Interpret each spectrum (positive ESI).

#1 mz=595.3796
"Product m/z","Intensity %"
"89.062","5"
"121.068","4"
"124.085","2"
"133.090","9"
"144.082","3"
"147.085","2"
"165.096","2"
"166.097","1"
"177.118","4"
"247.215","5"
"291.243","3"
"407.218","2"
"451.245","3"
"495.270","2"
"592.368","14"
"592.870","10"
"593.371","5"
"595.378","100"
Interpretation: Best ion formula, uncertain: C31H56NaO9+. This scan alone may not settle the call. It comes off at 422 s.

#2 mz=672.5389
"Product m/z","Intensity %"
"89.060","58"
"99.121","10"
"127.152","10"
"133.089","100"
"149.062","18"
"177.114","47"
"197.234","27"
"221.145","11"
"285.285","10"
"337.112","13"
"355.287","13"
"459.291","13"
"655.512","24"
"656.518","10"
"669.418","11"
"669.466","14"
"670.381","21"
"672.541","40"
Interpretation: Best ion formula, uncertain: C38H74NO8+. The call may need more than this one scan. Estimated probability 0.66. It comes off at 470 s.
Assigned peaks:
672.541: C38H74NO8+ (precursor)
655.512: C38H71O8+ (loss of NH3)
459.291: C24H43O8+
355.287: C24H37NO+•

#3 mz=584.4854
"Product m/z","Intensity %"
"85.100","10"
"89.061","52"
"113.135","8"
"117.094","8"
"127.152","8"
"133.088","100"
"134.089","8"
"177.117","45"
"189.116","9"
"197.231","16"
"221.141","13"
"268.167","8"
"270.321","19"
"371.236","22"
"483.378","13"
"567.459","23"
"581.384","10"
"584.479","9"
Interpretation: Losses from the precursor: NH3 to 567.459. Small ions: 85.100 C6H13+. It comes off at 470 s.

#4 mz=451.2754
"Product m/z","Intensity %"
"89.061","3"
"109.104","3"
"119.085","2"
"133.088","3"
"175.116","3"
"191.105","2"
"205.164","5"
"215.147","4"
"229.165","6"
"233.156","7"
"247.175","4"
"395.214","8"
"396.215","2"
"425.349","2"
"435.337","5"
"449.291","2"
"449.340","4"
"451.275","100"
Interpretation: Losses from the precursor: C4H8 to 395.214. Small ions: 119.085 C9H11+. It comes off at 472 s.

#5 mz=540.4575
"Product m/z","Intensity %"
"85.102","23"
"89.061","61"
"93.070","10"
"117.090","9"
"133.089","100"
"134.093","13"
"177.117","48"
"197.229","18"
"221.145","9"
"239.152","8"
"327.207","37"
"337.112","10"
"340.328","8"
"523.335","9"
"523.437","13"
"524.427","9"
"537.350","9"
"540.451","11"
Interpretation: Best ion formula, uncertain: C32H62NO5+. This scan alone may not settle the call. It comes off at 473 s.

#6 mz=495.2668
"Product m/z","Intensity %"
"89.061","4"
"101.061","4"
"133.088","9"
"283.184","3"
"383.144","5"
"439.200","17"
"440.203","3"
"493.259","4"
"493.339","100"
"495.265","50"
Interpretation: Best ion formula, uncertain: C30H40O4P+. This scan alone may not settle the call. It comes off at 484 s.

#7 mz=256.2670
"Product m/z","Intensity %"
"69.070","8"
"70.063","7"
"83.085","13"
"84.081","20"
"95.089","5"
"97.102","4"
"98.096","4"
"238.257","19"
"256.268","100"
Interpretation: Losses from the precursor: H2O to 238.257. It comes off at 525 s.

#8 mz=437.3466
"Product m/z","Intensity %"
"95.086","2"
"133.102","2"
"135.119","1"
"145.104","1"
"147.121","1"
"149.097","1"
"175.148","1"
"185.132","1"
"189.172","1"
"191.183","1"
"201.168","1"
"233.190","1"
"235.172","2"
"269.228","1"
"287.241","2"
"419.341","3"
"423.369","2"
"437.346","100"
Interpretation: Small ions: 95.086 C7H11+. It comes off at 535 s.

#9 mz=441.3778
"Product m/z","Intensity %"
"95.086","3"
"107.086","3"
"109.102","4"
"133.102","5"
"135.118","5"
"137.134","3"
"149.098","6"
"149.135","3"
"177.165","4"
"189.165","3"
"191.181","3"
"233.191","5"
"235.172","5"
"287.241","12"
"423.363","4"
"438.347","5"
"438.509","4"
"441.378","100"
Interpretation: Small ions: 107.086 C8H11+, 95.086 C7H11+. It comes off at 538 s.

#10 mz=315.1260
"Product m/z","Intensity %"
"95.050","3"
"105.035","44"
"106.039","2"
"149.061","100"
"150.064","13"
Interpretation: Formula candidates: C16H19N4OS+ (score 0.09, explains 78%). It comes off at 542 s.

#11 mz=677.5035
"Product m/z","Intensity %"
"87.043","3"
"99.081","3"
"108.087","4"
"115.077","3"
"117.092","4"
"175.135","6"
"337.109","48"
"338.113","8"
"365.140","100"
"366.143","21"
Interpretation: Best ion formula, uncertain: C37H70N2NaO7+. This scan alone may not settle the call. It comes off at 543 s.

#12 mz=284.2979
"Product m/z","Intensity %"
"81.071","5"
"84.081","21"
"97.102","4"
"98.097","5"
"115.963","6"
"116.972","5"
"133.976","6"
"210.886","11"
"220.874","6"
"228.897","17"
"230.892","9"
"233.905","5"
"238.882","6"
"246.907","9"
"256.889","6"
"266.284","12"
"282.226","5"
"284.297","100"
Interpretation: Likely inorganic or metal-containing ion. This scan alone may not settle the call. Estimated probability 0.78. It comes off at 557 s.

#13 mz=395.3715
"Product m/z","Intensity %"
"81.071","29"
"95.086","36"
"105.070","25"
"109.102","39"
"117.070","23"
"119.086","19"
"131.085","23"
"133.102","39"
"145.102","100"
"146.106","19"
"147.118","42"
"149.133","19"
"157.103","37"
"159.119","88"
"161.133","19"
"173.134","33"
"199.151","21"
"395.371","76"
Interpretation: Small ions: 131.085 C10H11+, 95.086 C7H11+. It comes off at 557 s.

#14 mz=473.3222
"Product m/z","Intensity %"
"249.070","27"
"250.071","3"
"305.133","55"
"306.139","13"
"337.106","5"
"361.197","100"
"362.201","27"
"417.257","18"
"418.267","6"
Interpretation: Formula candidates: C33H45S+ (score 0.12, explains 69%); C24H45N2O7+ (score 0.11, explains 82%). Losses from the precursor: C4H8 to 417.257. It comes off at 559 s.

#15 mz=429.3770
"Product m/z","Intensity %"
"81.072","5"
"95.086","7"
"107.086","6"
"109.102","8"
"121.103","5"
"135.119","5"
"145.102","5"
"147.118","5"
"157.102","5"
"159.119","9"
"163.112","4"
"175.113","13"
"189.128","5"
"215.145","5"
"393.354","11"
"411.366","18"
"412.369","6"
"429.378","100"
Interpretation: Losses from the precursor: H2O to 411.366, 2 H2O to 393.354. It comes off at 567 s.

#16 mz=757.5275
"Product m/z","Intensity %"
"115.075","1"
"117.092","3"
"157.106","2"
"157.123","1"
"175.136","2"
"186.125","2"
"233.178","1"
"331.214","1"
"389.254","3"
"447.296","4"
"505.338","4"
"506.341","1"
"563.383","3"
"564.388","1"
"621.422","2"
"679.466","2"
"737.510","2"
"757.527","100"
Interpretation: Best ion formula, uncertain: C42H75N2NaO6P+. Another ion of the same compound would help confirm this. Estimated probability 0.70. It comes off at 567 s.
Assigned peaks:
757.527: C42H75N2NaO6P+ (precursor)
186.125: C11H17NNa+
115.075: C6H11O2+

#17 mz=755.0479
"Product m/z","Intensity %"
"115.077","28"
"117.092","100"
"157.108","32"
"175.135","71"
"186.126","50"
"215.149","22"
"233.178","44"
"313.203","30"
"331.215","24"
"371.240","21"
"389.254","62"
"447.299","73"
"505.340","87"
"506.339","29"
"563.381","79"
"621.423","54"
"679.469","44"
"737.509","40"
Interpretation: Small ions: 157.108 C6H13N4O+. It comes off at 568 s.

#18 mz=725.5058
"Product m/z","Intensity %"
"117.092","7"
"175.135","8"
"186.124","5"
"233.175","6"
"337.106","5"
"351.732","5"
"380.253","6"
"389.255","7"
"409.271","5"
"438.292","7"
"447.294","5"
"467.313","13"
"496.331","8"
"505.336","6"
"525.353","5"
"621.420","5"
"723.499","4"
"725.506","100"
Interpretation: Formula candidates: C36H74N2O10P+ (score 0.09, explains 82%). It comes off at 576 s.

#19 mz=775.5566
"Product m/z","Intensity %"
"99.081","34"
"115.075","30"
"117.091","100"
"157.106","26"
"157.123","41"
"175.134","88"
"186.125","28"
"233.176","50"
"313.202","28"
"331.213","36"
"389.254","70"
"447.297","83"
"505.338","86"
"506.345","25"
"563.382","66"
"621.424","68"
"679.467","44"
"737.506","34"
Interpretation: Small ions: 117.091 C6H13O2+, 115.075 C6H11O2+. It comes off at 577 s.

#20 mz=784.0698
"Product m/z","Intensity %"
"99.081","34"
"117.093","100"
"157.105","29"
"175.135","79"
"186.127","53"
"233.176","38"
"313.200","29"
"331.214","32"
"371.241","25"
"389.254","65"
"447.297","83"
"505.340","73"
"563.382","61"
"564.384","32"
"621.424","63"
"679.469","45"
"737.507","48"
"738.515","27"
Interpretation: Not annotated. It comes off at 578 s.

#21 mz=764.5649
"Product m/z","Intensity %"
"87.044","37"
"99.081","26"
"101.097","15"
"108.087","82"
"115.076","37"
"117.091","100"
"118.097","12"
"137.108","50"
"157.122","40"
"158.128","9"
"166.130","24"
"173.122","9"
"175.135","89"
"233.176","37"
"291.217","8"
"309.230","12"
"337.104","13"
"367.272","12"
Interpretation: Small ions: 157.122 C9H17O2+, 117.091 C6H13O2+, 99.081 C6H11O+, 87.044 C4H7O2+. It comes off at 579 s.

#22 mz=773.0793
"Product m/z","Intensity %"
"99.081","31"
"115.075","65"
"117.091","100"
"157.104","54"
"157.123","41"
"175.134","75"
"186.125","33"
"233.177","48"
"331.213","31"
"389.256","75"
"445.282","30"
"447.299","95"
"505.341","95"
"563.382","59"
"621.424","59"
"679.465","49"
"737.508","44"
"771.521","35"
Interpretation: Small ions: 117.091 C6H13O2+. It comes off at 580 s.

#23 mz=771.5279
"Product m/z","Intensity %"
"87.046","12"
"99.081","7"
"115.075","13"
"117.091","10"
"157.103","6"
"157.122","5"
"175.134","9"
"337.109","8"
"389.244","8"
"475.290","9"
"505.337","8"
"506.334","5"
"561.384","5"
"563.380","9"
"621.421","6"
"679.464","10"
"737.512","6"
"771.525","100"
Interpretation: Small ions: 157.122 C9H17O2+, 117.091 C6H13O2+, 115.075 C6H11O2+. It comes off at 585 s.

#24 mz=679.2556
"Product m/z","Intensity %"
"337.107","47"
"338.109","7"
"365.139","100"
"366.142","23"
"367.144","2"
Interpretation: Formula candidates: C31H44NaO15+ (score 0.56, explains 93%). The first would be C31H44O15 as [M+Na]+. Assuming C31H44NaO15+: fragments: 365.139 C13H26NaO10+, 337.107 C20H17O5+. It comes off at 587 s.

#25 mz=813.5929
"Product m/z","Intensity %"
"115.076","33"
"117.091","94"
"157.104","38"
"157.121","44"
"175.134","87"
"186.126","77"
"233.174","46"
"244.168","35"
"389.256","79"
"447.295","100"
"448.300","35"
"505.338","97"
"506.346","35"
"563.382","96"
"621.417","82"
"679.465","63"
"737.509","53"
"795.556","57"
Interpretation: Small ions: 117.091 C6H13O2+. It comes off at 589 s.

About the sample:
Organism: Homo sapiens
Instrument: maXis
Preparation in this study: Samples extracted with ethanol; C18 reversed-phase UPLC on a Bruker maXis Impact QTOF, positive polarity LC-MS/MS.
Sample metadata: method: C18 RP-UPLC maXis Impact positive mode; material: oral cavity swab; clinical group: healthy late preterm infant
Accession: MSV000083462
